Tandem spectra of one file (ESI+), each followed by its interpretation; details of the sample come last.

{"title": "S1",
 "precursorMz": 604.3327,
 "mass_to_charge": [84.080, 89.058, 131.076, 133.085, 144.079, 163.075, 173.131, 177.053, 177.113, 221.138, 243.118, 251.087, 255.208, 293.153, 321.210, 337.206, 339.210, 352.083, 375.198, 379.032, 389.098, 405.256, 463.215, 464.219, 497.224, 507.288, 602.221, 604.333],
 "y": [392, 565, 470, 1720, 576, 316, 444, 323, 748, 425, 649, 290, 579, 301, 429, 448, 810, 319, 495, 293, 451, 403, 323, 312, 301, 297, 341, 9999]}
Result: Fragments with one fitting formula: 173.131 C13H17+, 144.079 C10H10N+, 84.080 C5H10N+. Retention time: 3.2 min.

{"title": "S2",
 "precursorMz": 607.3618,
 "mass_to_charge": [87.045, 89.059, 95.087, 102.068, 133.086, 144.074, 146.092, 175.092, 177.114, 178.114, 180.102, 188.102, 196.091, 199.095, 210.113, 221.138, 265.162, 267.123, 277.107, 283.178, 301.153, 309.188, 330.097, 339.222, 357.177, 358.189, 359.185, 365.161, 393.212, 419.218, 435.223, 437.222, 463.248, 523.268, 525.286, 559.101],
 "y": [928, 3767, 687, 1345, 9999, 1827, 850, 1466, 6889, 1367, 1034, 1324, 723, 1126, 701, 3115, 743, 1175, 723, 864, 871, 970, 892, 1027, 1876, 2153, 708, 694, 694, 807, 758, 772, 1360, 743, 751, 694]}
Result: Fragments with one fitting formula: 133.086 C6H13O3+, 89.059 C4H9O2+, 87.045 C4H7O2+. Retention time: 3.8 min.

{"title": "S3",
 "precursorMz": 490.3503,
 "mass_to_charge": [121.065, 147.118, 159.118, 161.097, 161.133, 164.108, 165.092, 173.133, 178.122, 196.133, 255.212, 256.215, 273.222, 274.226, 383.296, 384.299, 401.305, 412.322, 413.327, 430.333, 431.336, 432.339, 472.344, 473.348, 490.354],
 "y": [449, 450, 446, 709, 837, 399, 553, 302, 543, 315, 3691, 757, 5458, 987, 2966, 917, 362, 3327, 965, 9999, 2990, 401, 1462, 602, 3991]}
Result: Ion formula C29H48NO5+; adduct and structure open. A better scan would help confirm this. Retention time: 4.7 min.

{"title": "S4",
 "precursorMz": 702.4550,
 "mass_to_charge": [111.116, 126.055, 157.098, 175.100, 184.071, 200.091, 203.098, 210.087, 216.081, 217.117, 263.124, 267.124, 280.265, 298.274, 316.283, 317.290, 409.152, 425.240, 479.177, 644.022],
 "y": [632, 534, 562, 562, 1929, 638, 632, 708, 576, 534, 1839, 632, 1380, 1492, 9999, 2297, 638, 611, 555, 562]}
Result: Fragments with one fitting formula: 126.055 C6H8NO2+, 111.116 C8H15+. Retention time: 5.4 min.

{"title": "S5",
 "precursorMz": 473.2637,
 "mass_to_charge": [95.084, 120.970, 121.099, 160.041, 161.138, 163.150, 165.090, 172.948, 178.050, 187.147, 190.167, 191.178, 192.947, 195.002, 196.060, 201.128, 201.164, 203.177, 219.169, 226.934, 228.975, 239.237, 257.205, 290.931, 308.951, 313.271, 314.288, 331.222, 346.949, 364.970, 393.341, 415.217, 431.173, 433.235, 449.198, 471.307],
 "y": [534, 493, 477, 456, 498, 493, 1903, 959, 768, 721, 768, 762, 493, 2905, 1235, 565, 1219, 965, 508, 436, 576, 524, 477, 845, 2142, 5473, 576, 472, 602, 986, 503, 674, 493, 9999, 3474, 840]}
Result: Ion formula probably C29H38NaO4+. Some main peaks are unassigned, so the spectrum may be mixed. Retention time: 7.1 min.

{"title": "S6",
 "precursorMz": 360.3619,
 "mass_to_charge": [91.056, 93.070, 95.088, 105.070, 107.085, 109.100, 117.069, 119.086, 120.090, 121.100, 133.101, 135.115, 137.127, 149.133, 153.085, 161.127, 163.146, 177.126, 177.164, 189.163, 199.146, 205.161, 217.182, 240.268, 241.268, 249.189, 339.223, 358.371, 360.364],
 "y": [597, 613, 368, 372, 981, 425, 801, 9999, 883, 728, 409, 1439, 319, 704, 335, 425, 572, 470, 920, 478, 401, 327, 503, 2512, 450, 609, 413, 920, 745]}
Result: Ion formula C25H46N+; adduct and structure open. A better scan would help confirm this. Retention time: 9.0 min.
Fragment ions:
- 93.070 C7H9+
- 107.085 C8H11+
- 109.100 C8H13+
- 117.069 C9H9+
- 119.086 C9H11+
- 121.100 C9H13+
- 133.101 C10H13+
- 149.133 C11H17+
- 177.164 C13H21+
- 189.163 C14H21+
- 240.268 C16H34N+
- 360.364 C25H46N+ precursor

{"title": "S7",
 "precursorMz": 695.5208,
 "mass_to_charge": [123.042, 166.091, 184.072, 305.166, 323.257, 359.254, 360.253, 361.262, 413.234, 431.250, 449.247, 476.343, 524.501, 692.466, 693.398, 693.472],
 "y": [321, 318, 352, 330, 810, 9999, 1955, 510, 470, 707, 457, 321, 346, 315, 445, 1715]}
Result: Ion formula probably C42H72NaO6+. Retention time: 9.2 min.
Fragment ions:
- 323.257 C20H35O3+
- 359.254 C21H36NaO3+

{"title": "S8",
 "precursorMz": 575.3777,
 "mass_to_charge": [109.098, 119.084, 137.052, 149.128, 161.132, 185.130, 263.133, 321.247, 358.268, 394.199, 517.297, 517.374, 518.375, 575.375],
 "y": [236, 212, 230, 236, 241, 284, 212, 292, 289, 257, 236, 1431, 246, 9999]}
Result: Fragments with one fitting formula: 161.132 C12H17+, 149.128 C6H17N2O2+. Retention time: 9.2 min.

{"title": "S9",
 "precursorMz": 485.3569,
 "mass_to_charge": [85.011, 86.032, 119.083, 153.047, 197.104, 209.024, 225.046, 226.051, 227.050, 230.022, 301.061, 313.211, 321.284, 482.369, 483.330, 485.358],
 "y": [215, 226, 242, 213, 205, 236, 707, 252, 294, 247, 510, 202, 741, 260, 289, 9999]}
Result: Ion formula probably C29H50NaO4+. Another ion of the same compound would help confirm this. Retention time: 10.5 min.

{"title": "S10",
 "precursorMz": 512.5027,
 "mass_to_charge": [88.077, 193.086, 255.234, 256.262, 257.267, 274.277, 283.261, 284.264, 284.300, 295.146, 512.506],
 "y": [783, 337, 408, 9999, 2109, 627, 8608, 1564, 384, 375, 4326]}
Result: Ion formula probably C32H66NO3+. A better scan would help confirm this. Retention time: 12.3 min.
Fragment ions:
- 256.262 C16H34NO+
- 283.261 C18H35O2+
- 512.506 C32H66NO3+ precursor

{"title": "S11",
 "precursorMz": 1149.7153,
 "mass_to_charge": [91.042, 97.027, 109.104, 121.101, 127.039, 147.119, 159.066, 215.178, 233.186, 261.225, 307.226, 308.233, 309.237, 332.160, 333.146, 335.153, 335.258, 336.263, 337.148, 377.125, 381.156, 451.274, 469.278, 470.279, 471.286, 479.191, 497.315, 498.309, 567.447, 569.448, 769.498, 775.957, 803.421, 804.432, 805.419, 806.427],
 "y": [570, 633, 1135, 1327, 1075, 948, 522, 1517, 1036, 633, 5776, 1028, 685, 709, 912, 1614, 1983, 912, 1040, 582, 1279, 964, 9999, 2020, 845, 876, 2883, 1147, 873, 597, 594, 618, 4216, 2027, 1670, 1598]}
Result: Fragments with one fitting formula: 127.039 C6H7O3+, 121.101 C9H13+. Retention time: 13.5 min.

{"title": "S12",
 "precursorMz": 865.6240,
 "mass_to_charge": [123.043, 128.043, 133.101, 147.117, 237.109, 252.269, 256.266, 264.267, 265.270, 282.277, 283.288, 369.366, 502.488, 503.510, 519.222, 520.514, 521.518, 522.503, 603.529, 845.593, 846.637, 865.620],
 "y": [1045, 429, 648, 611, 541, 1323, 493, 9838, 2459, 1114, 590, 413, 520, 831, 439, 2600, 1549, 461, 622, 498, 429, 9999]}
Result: Fragments with one fitting formula: 147.117 C11H15+, 133.101 C10H13+. Retention time: 13.6 min.

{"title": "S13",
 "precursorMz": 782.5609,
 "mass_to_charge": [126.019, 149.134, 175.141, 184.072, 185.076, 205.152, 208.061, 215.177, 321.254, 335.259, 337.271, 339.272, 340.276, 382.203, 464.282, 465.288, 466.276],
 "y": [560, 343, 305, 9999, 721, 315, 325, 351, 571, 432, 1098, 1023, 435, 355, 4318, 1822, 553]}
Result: Ion formula probably C44H81NO8P+. Likely class: Glycerophospholipids. A better scan would help confirm this. Retention time: 14.2 min.
Fragment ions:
- 184.072 C9H12O4+•
- 321.254 C17H38O3P+

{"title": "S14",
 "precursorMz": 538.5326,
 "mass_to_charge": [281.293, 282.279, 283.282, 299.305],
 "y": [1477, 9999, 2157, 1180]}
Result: [M+H]+ of C34H68N2O2; a weak lead is N-[2-(hexadecanoylamino)ethyl]hexadecanamide, CCCCCCCCCCCCCCCC(=O)NCCNC(=O)CCCCCCCCCCCCCCC or something close to it. What was isolated is the M+1 isotope of that ion. Retention time: 14.6 min.

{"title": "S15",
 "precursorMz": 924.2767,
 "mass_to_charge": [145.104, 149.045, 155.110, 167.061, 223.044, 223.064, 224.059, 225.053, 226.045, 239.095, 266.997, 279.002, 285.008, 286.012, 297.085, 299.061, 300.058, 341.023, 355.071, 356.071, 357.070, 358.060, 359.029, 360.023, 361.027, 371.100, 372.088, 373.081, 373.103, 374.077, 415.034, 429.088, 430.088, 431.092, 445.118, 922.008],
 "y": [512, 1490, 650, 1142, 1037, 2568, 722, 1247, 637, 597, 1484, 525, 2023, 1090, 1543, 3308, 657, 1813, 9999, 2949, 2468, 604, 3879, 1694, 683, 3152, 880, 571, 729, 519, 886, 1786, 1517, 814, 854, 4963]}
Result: Reads as siloxane background ion. A better scan would help confirm this. Retention time: 14.8 min.

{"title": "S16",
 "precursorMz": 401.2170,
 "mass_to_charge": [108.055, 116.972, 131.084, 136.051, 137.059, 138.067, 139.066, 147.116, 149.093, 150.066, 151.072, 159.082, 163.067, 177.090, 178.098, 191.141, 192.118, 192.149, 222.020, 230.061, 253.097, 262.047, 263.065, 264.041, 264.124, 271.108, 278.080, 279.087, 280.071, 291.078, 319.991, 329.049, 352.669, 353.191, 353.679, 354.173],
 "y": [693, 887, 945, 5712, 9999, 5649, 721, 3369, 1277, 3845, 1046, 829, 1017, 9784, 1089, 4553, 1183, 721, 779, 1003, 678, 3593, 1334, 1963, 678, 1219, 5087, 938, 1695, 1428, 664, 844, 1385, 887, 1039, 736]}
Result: Formula candidates: C21H29N4O4+ (57% of fragment height). Fragments with one fitting formula: 147.116 C11H15+, 108.055 C5H6N3+. Retention time: 15.3 min.

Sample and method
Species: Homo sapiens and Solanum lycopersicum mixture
Instrument: maXis
Serum percent: 20
Material: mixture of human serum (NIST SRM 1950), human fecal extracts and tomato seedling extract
Extract: 70/30 methanol/water, SPE Oasis HLB
Study: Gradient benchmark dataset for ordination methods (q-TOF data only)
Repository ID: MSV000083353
